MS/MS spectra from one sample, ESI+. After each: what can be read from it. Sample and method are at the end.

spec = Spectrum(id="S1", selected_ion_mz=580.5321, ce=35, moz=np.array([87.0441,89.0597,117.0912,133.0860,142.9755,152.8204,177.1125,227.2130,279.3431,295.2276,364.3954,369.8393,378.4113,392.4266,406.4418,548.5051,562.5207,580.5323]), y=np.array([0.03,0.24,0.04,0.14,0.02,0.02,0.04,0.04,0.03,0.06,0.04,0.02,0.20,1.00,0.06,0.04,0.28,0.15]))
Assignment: Best ion formula, uncertain: C36H70NO4+. Estimated probability 0.60. The spectrum may be mixed. RT = 3.4 min.
Peak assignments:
  m/z 580.5323 precursor
  m/z 562.5207 C36H68NO3+
  m/z 548.5051 C35H66NO3+
  m/z 406.4418 C28H56N+
  m/z 392.4266 C27H54N+
  m/z 295.2276 C18H31O3+

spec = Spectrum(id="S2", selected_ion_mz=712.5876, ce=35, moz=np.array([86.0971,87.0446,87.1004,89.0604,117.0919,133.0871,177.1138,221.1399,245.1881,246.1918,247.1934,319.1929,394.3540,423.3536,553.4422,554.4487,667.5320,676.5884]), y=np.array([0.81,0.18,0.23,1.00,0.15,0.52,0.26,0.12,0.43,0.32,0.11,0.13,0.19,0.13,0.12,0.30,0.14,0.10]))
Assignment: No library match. No confident formula. Fragments with one fitting formula: 89.0604 C4H9O2+, 87.0446 C4H7O2+, 86.0971 C5H12N+. The spectrum may be mixed. RT = 3.5 min

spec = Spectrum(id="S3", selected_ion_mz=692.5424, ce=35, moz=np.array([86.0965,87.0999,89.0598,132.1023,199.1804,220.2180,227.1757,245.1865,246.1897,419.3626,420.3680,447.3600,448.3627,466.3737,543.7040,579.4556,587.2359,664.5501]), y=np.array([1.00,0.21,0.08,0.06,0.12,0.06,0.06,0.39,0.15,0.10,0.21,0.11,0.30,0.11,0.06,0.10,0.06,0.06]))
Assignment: Best ion formula, uncertain: C39H71N4O6+. What was isolated is the M+1 isotope of that ion. Estimated probability 0.75. RT = 3.5 min

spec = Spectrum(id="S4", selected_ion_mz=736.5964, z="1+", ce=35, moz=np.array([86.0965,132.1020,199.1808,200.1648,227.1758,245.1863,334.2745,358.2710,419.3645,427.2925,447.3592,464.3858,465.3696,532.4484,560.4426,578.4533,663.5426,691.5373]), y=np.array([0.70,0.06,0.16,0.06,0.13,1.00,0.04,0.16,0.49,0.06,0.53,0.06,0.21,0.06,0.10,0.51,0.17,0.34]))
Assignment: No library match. No confident formula. Mass differences fit C2H7N to 691.5373. Fragments with one fitting formula: 132.1020 C6H14NO2+, 86.0965 C5H12N+. RT = 3.5 min

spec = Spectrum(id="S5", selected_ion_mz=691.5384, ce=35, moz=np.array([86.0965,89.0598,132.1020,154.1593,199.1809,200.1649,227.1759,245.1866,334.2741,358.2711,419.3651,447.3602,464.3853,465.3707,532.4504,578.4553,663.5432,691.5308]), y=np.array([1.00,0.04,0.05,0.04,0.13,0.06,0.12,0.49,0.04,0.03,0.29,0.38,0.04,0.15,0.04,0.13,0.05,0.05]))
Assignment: Best ion formula, uncertain: C39H71N4O6+. Estimated probability 0.76. RT = 3.5 min.
Peak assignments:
  m/z 691.5308 precursor
  m/z 663.5432 C38H71N4O5+
  m/z 532.4504 C37H58NO+
  m/z 465.3707 C27H49N2O4+
  m/z 464.3853 C27H50N3O3+
  m/z 447.3602 C27H47N2O3+
  m/z 419.3651 C26H47N2O2+
  m/z 245.1866 C12H25N2O3+
  m/z 227.1759 C12H23N2O2+
  m/z 200.1649 C11H22NO2+
  m/z 199.1809 C11H23N2O+
  m/z 154.1593 C10H20N+
  m/z 132.1020 C6H14NO2+
  m/z 86.0965 C5H12N+

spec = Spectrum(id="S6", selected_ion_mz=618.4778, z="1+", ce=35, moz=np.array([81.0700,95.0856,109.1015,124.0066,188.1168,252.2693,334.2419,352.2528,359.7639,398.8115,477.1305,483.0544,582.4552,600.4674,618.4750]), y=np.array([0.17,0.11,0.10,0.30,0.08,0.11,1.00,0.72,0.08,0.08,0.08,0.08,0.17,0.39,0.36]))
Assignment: Tentatively CCCCCCCCCCCC=CCCCCCCC(O)C(=O)NC(CS(=O)(=O)O)C(O)CCCCCCCCCC or a related isomer (C34H67NO6S, [M+H]+). Class: Fatty Acyls. Estimated probability 0.52. RT = 3.5 min.
Peak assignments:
  m/z 618.4750 precursor
  m/z 600.4674 C34H66NO5S+
  m/z 582.4552 C34H64NO4S+
  m/z 352.2528 C17H38NO4S+
  m/z 334.2419 C17H36NO3S+
  m/z 252.2693 C17H34N+
  m/z 124.0066 C2H6NO3S+
  m/z 109.1015 C8H13+
  m/z 95.0856 C7H11+
  m/z 81.0700 C6H9+

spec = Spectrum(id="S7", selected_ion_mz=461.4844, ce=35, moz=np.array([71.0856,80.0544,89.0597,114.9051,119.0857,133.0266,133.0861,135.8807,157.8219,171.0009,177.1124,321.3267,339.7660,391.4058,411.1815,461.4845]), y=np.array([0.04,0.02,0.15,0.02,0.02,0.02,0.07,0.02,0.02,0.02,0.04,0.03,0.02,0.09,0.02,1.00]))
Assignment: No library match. No confident formula. Fragments with one fitting formula: 119.0857 C9H11+, 89.0597 C4H9O2+, 71.0856 C5H11+. The spectrum may be mixed. RT = 3.5 min

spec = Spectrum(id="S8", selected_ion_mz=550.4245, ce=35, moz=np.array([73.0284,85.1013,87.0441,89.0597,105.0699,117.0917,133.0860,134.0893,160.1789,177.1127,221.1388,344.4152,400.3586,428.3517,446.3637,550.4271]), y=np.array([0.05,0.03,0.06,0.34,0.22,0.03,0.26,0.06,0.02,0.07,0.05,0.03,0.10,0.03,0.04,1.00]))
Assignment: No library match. Tentative formulas, best first: C29H61NO6P+ 0.82. Top candidate: [M+H]+ of C29H60NO6P. Assuming C29H61NO6P+: fragments: 446.3637 C28H48NO3+, 428.3517 C28H46NO2+, 400.3586 C27H46NO+, 117.0917 C6H13O2+, 105.0699 C8H9+, 87.0441 C4H7O2+, 85.1013 C6H13+, 73.0284 C3H5O2+. The spectrum may be mixed. RT = 3.6 min

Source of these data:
Source: Homo sapiens
Mass spectrometer: Obitrap ID-X Tribrid
Run details: time: 219 days post-mortem; decomposition stage: Skeletonised; method: reversed-phase C18, positive ESI, lipidomics; material: tibial bone; clinical group: deceased body donor
Project: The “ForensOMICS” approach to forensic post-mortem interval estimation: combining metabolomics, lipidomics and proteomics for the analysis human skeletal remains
